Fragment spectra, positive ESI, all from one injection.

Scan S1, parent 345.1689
107.0858 320 <C8H11+>; 159.1167 218 <C12H15+>; 161.0596 297 <C10H9O2+>; 201.0910 998 <C13H13O2+>; 241.1581 225 <C17H21O+>; 255.1734 294 <C18H23O+>; 265.1580 198 <C19H21O+>; 283.1689 660 <C19H23O2+>; 301.1790 518 <C19H25O3+>; 329.1742 999
Interpretation: The ion is C20H25O5+. Retention 3.9 min.

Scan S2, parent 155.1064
55.0547 217 <C4H7+>; 67.0546 391 <C5H7+>; 71.0494 252 <C4H7O+>; 71.0858 421 <C5H11+>; 72.9374 594; 85.0285 322 <C4H5O2+>; 95.0855 871 <C7H11+>; 109.1012 406 <C8H13+>; 113.9636 999; 131.9742 419
Interpretation: The ion is C9H15O2+. Retention 4.0 min.
Chance of each structure: 5-pentyl-3H-furan-2-one, CCCCCC1=CCC(=O)O1 as [M+H]+: 10%; 4-oxononanoic acid, CCCCCC(=O)CCC(=O)O as [M+H-H2O]+: 6%; other: 84%

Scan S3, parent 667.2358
137.0594 87 <C8H9O2+>; 176.0444 47; 203.0680 125 <C10H12NaO3+>; 205.0477 179 <C9H10NaO4+>; 231.0621 46 <C11H12NaO4+>; 249.0735 56 <C11H14NaO5+>; 425.1212 267 <C21H22NaO8+>; 440.1438 999 <C22H25NaO8+•>; 441.1471 122; 667.2357 779 <C33H40NaO13+ (precursor)>
Interpretation: [M+Na]+ of C33H40O13; a weak lead is COc1cc(C(O)C(CO)Oc2c(OC)cc(C3OCC4C(c5cc(OC)c(O)c(OC)c5)OCC34)cc2OC)cc(OC)c1O or something close to it. Retention 4.0 min.
Chance of each structure for C33H40O13 [M+Na]+: COc1cc(C(O)C(CO)Oc2c(OC)cc(C3OCC4C(c5cc(OC)c(O)c(OC)c5)OCC34)cc2OC)cc(OC)c1O: 23%; COc1cc(C2OCC3C(c4cc(OC)c(OC(CO)C(O)c5ccc(OC)c(O)c5OC)c(OC)c4)OCC23)cc(OC)c1O: 13%; other: 64%

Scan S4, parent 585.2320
111.0440 81 <C6H7O2+>; 121.0282 82 <C7H5O2+>; 151.0389 296 <C8H7O3+>; 153.0546 341 <C8H9O3+>; 253.0862 114 <C16H13O3+>; 313.1058 107; 327.1222 416 <C19H19O5+>; 328.1267 72; 359.1487 999 <C20H23O6+>; 360.1511 105
Interpretation: C31H37O11+; most likely C31H36O11 as [M+H]+. No structure assigned. Retention 4.0 min.
Chance of each structure for C31H36O11 [M+H]+: COc1cc(C(=O)C(CO)Oc2c(OC)cc(C3Oc4c(OC)cc(CCCO)cc4C3CO)cc2OC)ccc1O (in silico): 17%; COC1=CC2(C=C(OC)C1=O)C(CO)C(c1ccc(O)c(OC)c1)OC2C(CO)Oc1ccc(C=CCO)cc1OC: 3%; other: 80%

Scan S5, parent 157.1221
55.0547 362 <C4H7+>; 69.0701 696 <C5H9+>; 74.9378 406; 83.0492 393 <C5H7O+>; 93.0698 366 <C7H9+>; 97.1012 292 <C7H13+>; 115.9640 999; 129.0699 275; 133.9746 275; 139.1117 359 <C9H15O+>
Interpretation: C9H17O2+; most likely C9H16O2 as [M+H]+. No structure assigned. Retention 4.1 min.

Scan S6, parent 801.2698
121.0286 56 <C7H5O2+>; 167.0701 186 <C9H11O3+>; 175.0365 999 <C8H8NaO3+>; 188.0446 55; 205.0468 139 <C9H10NaO4+>; 219.0627 264 <C10H12NaO4+>; 245.0815 51 <C14H13O4+>; 385.1253 330 <C19H22NaO7+>; 399.1405 376 <C20H24NaO7+>; 408.1182 129 <C21H21NaO7+•>
Interpretation: [M+Na]+ of C41H46O15; best candidate, uncertain: COc1cc(C(O)C(CO)Oc2ccc(C(O)C(CO)Oc3c(OC)cc(C4Oc5c(OC)cc(C=CC=O)cc5C4CO)cc3OC)cc2OC)ccc1O. Retention 4.1 min.
Chance of each structure for C41H46O15 [M+Na]+: COc1cc(C(O)C(CO)Oc2ccc(C(O)C(CO)Oc3c(OC)cc(C4Oc5c(OC)cc(C=CC=O)cc5C4CO)cc3OC)cc2OC)ccc1O: 64%; other: 36%

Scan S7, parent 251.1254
95.0854 68 <C7H11+>; 107.0851 110 <C8H11+>; 123.0804 71 <C8H11O+>; 173.0958 67 <C12H13O+>; 191.1063 68 <C12H15O2+>; 205.1213 77; 209.1323 417; 233.1169 171; 233.1532 160; 251.1255 999 <C12H20NaO4+ (precursor)>
Interpretation: Tentative composition C12H20NaO4+. This scan alone may not settle the call. Retention 4.1 min.

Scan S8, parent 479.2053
137.0596 999 <C8H9O2+>; 151.0753 772 <C9H11O2+>; 161.0596 168 <C10H9O2+>; 177.0909 123 <C11H13O2+>; 189.0915 155 <C12H13O2+>; 195.1014 391 <C11H15O3+>; 265.0852 220 <C17H13O3+>; 285.1118 152 <C17H17O4+>; 297.1118 221 <C18H17O4+>; 311.1260 162
Interpretation: Tentative composition C28H31O7+. Retention 4.1 min.

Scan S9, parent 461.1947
91.0543 95 <C7H7+>; 107.0849 93 <C8H11+>; 125.0960 99 <C8H13O+>; 135.1171 93 <C10H15+>; 137.0597 404 <C8H9O2+>; 151.0753 999 <C9H11O2+>; 167.0697 92 <C9H11O3+>; 177.0910 242 <C11H13O2+>; 285.1110 355; 323.1260 94
Interpretation: Tentative composition C28H29O6+. Another ion of the same compound would help confirm this. Retention 4.1 min.

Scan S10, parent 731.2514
121.0647 498 <C8H9O+>; 151.0389 148 <C8H7O3+>; 165.0545 999 <C9H9O3+>; 166.0578 49
Interpretation: Tentative composition C36H43O16+. Retention 4.1 min.

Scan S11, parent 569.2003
95.0490 85 <C6H7O+>; 121.0647 862 <C8H9O+>; 123.0438 44 <C7H7O2+>; 151.0388 288 <C8H7O3+>; 165.0545 999 <C9H9O3+>; 166.0578 51; 175.0387 46 <C10H7O3+>; 193.0493 54 <C10H9O4+>
Interpretation: Tentative composition C30H33O11+. Retention 4.1 min.

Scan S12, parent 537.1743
95.0490 98 <C6H7O+>; 121.0647 522 <C8H9O+>; 123.0439 55 <C7H7O2+>; 151.0389 280 <C8H7O3+>; 165.0546 999 <C9H9O3+>; 166.0579 47; 175.0391 60 <C10H7O3+>; 245.0802 61 <C14H13O4+>
Interpretation: Tentative composition C29H29O10+. Retention 4.1 min.

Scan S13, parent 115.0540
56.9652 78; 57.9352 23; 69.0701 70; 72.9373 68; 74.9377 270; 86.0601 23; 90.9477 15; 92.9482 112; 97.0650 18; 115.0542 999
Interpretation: The ion is C9H7+. Another ion of the same compound would help confirm this. Retention 4.2 min.

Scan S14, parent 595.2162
107.0491 145 <C7H7O+>; 148.0519 124 <C9H8O2+•>; 165.0545 108 <C9H9O3+>; 167.0702 553 <C9H11O3+>; 181.0493 999 <C9H9O4+>; 235.0960 137 <C13H15O4+>; 385.1281 310 <C21H21O7+>; 415.1387 99 <C22H23O8+>; 416.1460 555 <C22H24O8+•>; 417.1514 109
Interpretation: Tentative composition C32H35O11+. This scan alone may not settle the call. Retention 4.2 min.

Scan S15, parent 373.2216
79.0542 55 <C6H7+>; 83.0855 125 <C6H11+>; 105.0334 68 <C7H5O+>; 107.0490 999 <C7H7O+>; 108.0524 47; 125.0959 82 <C8H13O+>; 137.0597 136 <C8H9O2+>; 151.0394 93 <C8H7O3+>; 167.0709 90 <C9H11O3+>; 355.1888 77
Interpretation: C19H33O7+; most likely C19H32O7 as [M+H]+. No structure assigned. Retention 4.2 min.

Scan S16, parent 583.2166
105.0334 365 <C7H5O+>; 121.0647 291 <C8H9O+>; 137.0597 771 <C8H9O2+>; 151.0390 367 <C8H7O3+>; 165.0545 999 <C9H9O3+>; 167.0703 986 <C9H11O3+>; 181.0492 296 <C9H9O4+>; 205.0853 117 <C12H13O3+>; 209.0807 127 <C11H13O4+>; 211.0573 243
Interpretation: Tentative composition C31H35O11+. Retention 4.2 min.

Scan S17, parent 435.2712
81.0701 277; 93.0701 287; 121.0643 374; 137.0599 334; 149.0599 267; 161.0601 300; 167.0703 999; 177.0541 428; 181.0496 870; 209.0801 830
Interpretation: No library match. Ranked ion formulas (unconfirmed): C23H40NaO6+ (score 0.59, explains 76%). If right, neutral C23H40O6, [M+Na]+. If C23H40NaO6+: assigned ions: 209.0801 C11H13O4+, 181.0496 C9H9O4+, 177.0541 C10H9O3+, 167.0703 C9H11O3+, 161.0601 C10H9O2+, 149.0599 C9H9O2+, 137.0599 C8H9O2+, 121.0643 C8H9O+, 93.0701 C7H9+, 81.0701 C6H9+. Retention 4.2 min.

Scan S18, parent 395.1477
93.0699 99 <C7H9+>; 99.0441 120 <C5H7O2+>; 107.0493 99 <C7H7O+>; 107.0857 86 <C8H11+>; 125.0961 342 <C8H13O+>; 147.1167 84 <C11H15+>; 153.0914 122 <C9H13O2+>; 175.0751 285 <C11H11O2+>; 309.1110 93; 324.1349 999 <C20H20O4+•>
Interpretation: Tentative composition C23H23O6+. Another ion of the same compound would help confirm this. Retention 4.3 min.

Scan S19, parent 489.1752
107.0491 166 <C7H7O+>; 137.0593 85 <C8H9O2+>; 151.0750 77 <C9H11O2+>; 163.0753 177 <C10H11O2+>; 167.0702 762 <C9H11O3+>; 173.0598 90 <C11H9O2+>; 181.0495 720 <C9H9O4+>; 191.0701 999 <C11H11O3+>; 239.0905 189 <C12H15O5+>; 253.0696 198 <C12H13O6+>
Interpretation: Tentative composition C25H29O10+. Retention 4.3 min.

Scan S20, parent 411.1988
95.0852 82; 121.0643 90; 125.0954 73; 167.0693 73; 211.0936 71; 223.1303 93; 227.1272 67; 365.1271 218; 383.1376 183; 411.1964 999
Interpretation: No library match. Formula: undetermined. Fragments with one fitting formula: 121.0643 C8H9O+, 95.0852 C7H11+. Retention 4.3 min.

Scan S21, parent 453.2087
97.1009 58 <C7H13+>; 125.0961 128 <C8H13O+>; 189.1113 77 <C9H17O4+>; 209.0784 751 <C9H14NaO4+>; 210.0813 47; 245.1375 45 <C12H21O5+>; 265.1038 95 <C12H18NaO5+>; 267.1195 47 <C12H20NaO5+>; 365.1273 59; 453.2070 999 <C21H34NaO9+ (precursor)>
Interpretation: C21H34NaO9+; most likely C21H34O9 as [M+Na]+. No structure assigned. Retention 4.3 min.

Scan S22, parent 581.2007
111.0441 143 <C6H7O2+>; 121.0281 144 <C7H5O2+>; 151.0389 544 <C8H7O3+>; 153.0545 999 <C8H9O3+>; 245.0805 149 <C14H13O4+>; 267.1010 101 <C17H15O3+>; 295.0960 195 <C18H15O4+>; 323.0910 932 <C19H15O5+>; 324.0954 120; 355.1173 728 <C20H19O6+>
Interpretation: Tentative composition C31H33O11+. Retention 4.3 min.

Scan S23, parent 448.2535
95.0856 205 <C7H11+>; 97.1012 248 <C7H13+>; 123.0804 750 <C8H11O+>; 125.0958 328 <C8H13O+>; 187.0967 257 <C9H15O4+>; 189.1121 387 <C9H17O4+>; 227.1275 999 <C12H19O4+>; 243.1221 324 <C12H19O5+>; 245.1380 638 <C12H21O5+>; 413.2171 604 <C21H33O8+>
Interpretation: Tentative composition C21H38NO9+. Retention 4.3 min.

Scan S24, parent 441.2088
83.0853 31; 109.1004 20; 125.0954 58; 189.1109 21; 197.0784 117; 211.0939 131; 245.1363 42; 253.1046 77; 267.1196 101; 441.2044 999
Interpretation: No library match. Formula: undetermined. Fragments with one fitting formula: 83.0853 C6H11+. Retention 4.3 min.

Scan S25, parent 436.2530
83.0856 404 <C6H11+>; 95.0856 256 <C7H11+>; 111.0804 296 <C7H11O+>; 125.0958 395 <C8H13O+>; 149.0598 308 <C9H9O2+>; 167.0696 276 <C9H11O3+>; 227.1275 999 <C12H19O4+>; 231.1225 655 <C11H19O5+>; 245.1386 374 <C12H21O5+>; 291.1937 254
Interpretation: Tentative composition C20H38NO9+. Retention 4.4 min.

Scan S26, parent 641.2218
145.0654 62 <C10H9O+>; 167.0702 618 <C9H11O3+>; 173.0595 285 <C11H9O2+>; 181.0493 999 <C9H9O4+>; 195.0658 64 <C10H11O4+>; 205.0853 78 <C12H13O3+>; 233.0806 95 <C13H13O4+>; 235.0960 79 <C13H15O4+>; 385.1272 178 <C21H21O7+>; 417.1529 84 <C22H25O8+>
Interpretation: C33H37O13+; most likely C33H36O13 as [M+H]+. No structure assigned. Class: Furanoid lignans. Retention 4.4 min.

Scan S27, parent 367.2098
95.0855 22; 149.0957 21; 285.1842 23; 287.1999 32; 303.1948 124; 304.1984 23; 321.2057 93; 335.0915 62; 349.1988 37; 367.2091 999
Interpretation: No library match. Formula: undetermined. Neutral losses: H2O to 349.1988, CH2O2 to 321.2057, CH2O2 + H2O to 303.1948. Fragments with one fitting formula: 149.0957 C10H13O+, 95.0855 C7H11+. Retention 4.4 min.

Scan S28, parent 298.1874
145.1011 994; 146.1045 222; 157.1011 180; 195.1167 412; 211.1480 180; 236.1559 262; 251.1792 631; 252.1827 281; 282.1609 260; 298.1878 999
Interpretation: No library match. Formula: undetermined. Fragments with one fitting formula: 157.1011 C12H13+, 145.1011 C11H13+. Retention 4.4 min.

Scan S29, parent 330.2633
67.0545 541 <C5H7+>; 81.0700 675 <C6H9+>; 93.0699 463 <C7H9+>; 95.0855 463 <C7H11+>; 109.1012 468 <C8H13+>; 149.1325 730 <C11H17+>; 173.1172 758 <C9H17O3+>; 195.1378 999; 277.2158 564 <C18H29O2+>; 285.1844 677
Interpretation: The ion is C18H36NO4+. Retention 4.4 min.

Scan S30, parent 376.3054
85.0649 307 <C5H9O+>; 95.0857 467 <C7H11+>; 99.0439 711 <C5H7O2+>; 107.0856 396 <C8H11+>; 109.1011 466 <C8H13+>; 119.0858 347 <C9H11+>; 125.0960 999 <C8H13O+>; 127.1120 928 <C8H15O+>; 135.1164 295 <C10H15+>; 155.1068 389 <C9H15O2+>
Interpretation: Tentative composition C20H42NO5+. Retention 4.4 min.

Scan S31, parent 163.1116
79.0544 94 <C6H7+>; 93.0697 98 <C7H9+>; 103.0542 143 <C8H7+>; 107.0491 154 <C7H7O+>; 107.0855 125 <C8H11+>; 131.0491 417; 135.0801 79 <C9H11O+>; 139.9820 74; 145.1011 81 <C11H13+>; 163.1117 999 <C11H15O+ (precursor)>
Interpretation: The ion is C11H15O+. Retention 4.4 min.
Chance of each structure for C11H16O2 [M+H-H2O]+: Dihydroactinidiolide, CC1(C)CCCC2(C)OC(=O)C=C12: 4%; 3-hydroxy-3,7-dimethyl-2,3a,4,7a-tetrahydro-1H-inden-5-one, CC1=CC(=O)CC2C1CCC2(C)O: 4%; CCC(O)C=CC=CC=CC(C)=O (in silico): 3%; other: 89%

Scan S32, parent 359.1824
71.0492 34 <C4H7O+>; 81.0701 35 <C6H9+>; 95.0854 176 <C7H11+>; 97.1012 46 <C7H13+>; 107.0855 48 <C8H11+>; 109.1015 79 <C8H13+>; 125.0962 92 <C8H13O+>; 131.0856 37 <C10H11+>; 137.0596 49 <C8H9O2+>; 359.1831 999 <C19H28NaO5+ (precursor)>
Interpretation: Tentative composition C19H28NaO5+. Retention 4.5 min.

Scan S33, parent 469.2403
97.1010 33 <C7H13+>; 107.0852 28 <C8H11+>; 125.0958 84 <C8H13O+>; 189.1124 35 <C9H17O4+>; 211.0929 74; 225.1099 209 <C10H18NaO4+>; 245.1364 25 <C10H22NaO5+>; 267.1207 74 <C12H20NaO5+>; 281.1358 135 <C13H22NaO5+>; 469.2402 999 <C22H38NaO9+ (precursor)>
Interpretation: Tentative composition C22H38NaO9+. Retention 4.5 min.

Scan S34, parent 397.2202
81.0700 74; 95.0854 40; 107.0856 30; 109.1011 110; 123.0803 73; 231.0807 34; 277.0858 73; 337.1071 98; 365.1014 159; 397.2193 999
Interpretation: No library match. Formula: undetermined. Fragments with one fitting formula: 123.0803 C8H11O+, 109.1011 C8H13+, 107.0856 C8H11+, 95.0854 C7H11+, 81.0700 C6H9+. Retention 4.5 min.

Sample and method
Acquired on: Q Exactive
Preparation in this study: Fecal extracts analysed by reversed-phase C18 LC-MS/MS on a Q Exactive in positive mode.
Run details: run type: medium control
Dataset: ONR Primary - Rat - fecal
Accession: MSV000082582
